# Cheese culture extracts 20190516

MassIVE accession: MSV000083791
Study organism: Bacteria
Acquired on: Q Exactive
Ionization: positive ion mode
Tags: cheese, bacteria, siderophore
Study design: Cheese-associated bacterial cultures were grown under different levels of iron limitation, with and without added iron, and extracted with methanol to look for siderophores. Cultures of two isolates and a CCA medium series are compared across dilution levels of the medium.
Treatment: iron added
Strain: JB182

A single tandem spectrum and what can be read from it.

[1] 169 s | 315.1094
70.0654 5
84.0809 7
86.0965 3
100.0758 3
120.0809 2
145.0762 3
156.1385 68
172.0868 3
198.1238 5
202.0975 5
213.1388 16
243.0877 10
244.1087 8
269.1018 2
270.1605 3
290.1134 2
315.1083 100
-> Fragments with one fitting formula: 156.1385 C9H18NO+, 84.0809 C5H10N+, 70.0654 C4H8N+.
